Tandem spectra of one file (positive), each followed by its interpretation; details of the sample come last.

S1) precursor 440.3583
strong (>30%): 57.0690 [C4H9+]
medium (5-30%): 55.0532 [C4H7+] 58.0720 89.0589 [C4H9O2+] 157.8528 90.0617 313.1358 211.0793 [C7H15O7+] 130.0623 79.0512 85.0966 72.0799 71.0861 [C5H11+]
weak (<5%): 117.0657 87.0412 252.0825 91.0535 119.0833
Call: C22H50NO7+; most likely C22H46O7 as [M+NH4]+. No structure assigned. Class: Organooxygen compounds. Eluted at 2.3 min.
Structure candidates for C22H46O7 [M+NH4]+, most likely first: CCCCCCCCCCOCCOCCOCCOCCOCCOCCO (0.50); other (0.50)

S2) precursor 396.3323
strong (>30%): 84.0801 57.0699 [C4H9+] 56.0482
medium (5-30%): 91.0534 [C7H7+] 119.0874 55.0532 [C4H7+] 209.0757 79.0518 305.1919 85.0865 113.9586 89.0616 67.0516 269.0982 72.0784 97.9976 106.0679 144.0775
Call: Best ion formula, uncertain: C20H46NO6+. Class: Organooxygen compounds. A better scan would help confirm this. Eluted at 2.4 min.

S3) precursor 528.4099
strong (>30%): 57.0695 [C4H9+]
medium (5-30%): 89.0576 85.0997 [C6H13+] 55.0535 [C4H7+] 77.0383 [C6H5+] 71.0848 [C5H11+] 167.0607 69.0700 [C5H9+] 280.0281 429.0577 507.4955
weak (<5%): 83.0804 120.0821 171.0681 70.0595 157.0861 [C8H13O3+] 172.9534 209.1003
Call: Tentatively CCCCCCCCCCOCCOCCOCCOCCOCCOCCOCCOCCO or a related isomer (C26H54O9, [M+NH4]+). Class: Organooxygen compounds. Eluted at 2.3 min.
Structure candidates for C26H54O9 [M+NH4]+, most likely first: CCCCCCCCCCOCCOCCOCCOCCOCCOCCOCCOCCO (0.59); other (0.41)

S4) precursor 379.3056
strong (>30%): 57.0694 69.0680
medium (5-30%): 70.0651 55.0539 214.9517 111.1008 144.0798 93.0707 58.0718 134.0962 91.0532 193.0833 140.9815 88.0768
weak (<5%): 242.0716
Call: By mass alone: 134.0962 C9H12N+, 93.0707 C7H9+, 88.0768 C4H10NO+, 70.0651 C4H8N+, 57.0694 C4H9+, 55.0539 C4H7+. Often a marker: 70.0651 (proline immonium); isomers are possible. Eluted at 2.4 min.

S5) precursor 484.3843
strong (>30%): 57.0694 [C4H9+] 89.0597 [C4H9O2+]
medium (5-30%): 71.0846 [C5H11+] 55.0535 [C4H7+] 259.1111 73.0642 [C4H9O+] 81.0696 [C6H9+] 182.0710 69.0653 152.9912
weak (<5%): 69.0326 [C4H5O+] 272.1274 150.0628 248.0903 87.0410 72.0863 116.1044 131.0480
Call: C24H54NO8+; most likely C24H50O8 as [M+NH4]+. No structure assigned. Class: Organooxygen compounds. Eluted at 2.3 min.
Structure candidates for C24H50O8 [M+NH4]+, most likely first: CCCCCCCCCCOCCOCCOCCOCCOCCOCCOCCO (0.50); CC(C)CCCCCCCOCCOCCOCCOCCOCCOCCOCCO (0.05); CCCCCCCCOCCOCCOCCOCCOCCOCCOCCOCC (0.04); other (0.41)

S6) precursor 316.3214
strong (>30%): 57.0700 [C4H9+] 70.0653 [C4H8N+]
medium (5-30%): 56.0477 [C3H6N+] 72.0802 [C4H10N+] 68.0488 [C4H6N+] 55.0535 [C4H7+] 58.0643 [C3H8N+] 88.0730 62.0616 93.0539 58.0734
weak (<5%): 69.0567 85.0832 71.0643 71.0848 119.0115
Call: Tentatively 2-[2-hydroxyethyl(pentadecyl)amino]ethanol, CCCCCCCCCCCCCCCN(CCO)CCO or a related isomer (C19H41NO2, [M+H]+). Class: Organonitrogen compounds. Eluted at 2.3 min.
Structure candidates for C19H41NO2 [M+H]+, most likely first: 2-[2-hydroxyethyl(pentadecyl)amino]ethanol, CCCCCCCCCCCCCCCN(CCO)CCO (0.55); other (0.45)

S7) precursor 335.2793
strong (>30%): 57.0686 [C4H9+] 55.0546 [C4H7+]
medium (5-30%): 58.0750 159.0980 144.0750 164.0260 93.0670 192.1770 89.0548 205.0794 160.9884 120.0814 56.0539
weak (<5%): 127.0521
Call: C18H39O5+; most likely C18H38O5 as [M+H]+. No structure assigned. Class: Organooxygen compounds. A better scan would help confirm this. Eluted at 2.4 min.
Structure candidates for C18H38O5 [M+H]+, most likely first: 2-[2-[2-(2-decoxyethoxy)ethoxy]ethoxy]ethanol, CCCCCCCCCCOCCOCCOCCOCCO (0.42); 2-[2-[2-[2-(3-methylnonoxy)ethoxy]ethoxy]ethoxy]ethanol, CCCCCCC(C)CCOCCOCCOCCOCCO (0.05); other (0.53)

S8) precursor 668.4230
strong (>30%): 72.0807 [C4H10N+] 86.0964 [C5H12N+] 60.0449 [C2H6NO+]
medium (5-30%): 236.2003 [C15H26NO+] 74.0597 [C3H8NO+] 56.0495 [C3H6N+] 125.0700 [C6H9N2O+] 55.0545 [C4H7+] 69.0696 [C5H9+] 163.1492 [C12H19+] 159.1116 [C7H15N2O2+] 81.0692 [C6H9+] 264.1913 [C11H26N3O4+] 121.1006 [C9H13+] 70.0286 [C3H4NO+] 67.0535 [C5H7+] 95.0840 [C7H11+] 70.0663 [C4H8N+]
Call: Best ion formula, uncertain: C33H58N5O9+. Eluted at 2.3 min.
Structure candidates for C33H57N5O9 [M+H]+, most likely first: Stephensiolide F, CCCCCCC=CCCCC(=O)NC1C(=O)NC(CO)C(=O)NC(CO)C(=O)NC(C(C)C)C(=O)NC(C(C)CC)C(=O)OC1C (0.30); other (0.70)

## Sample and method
Organism: Antarctic bacteria
Instrument: Agilent QTOF
Project: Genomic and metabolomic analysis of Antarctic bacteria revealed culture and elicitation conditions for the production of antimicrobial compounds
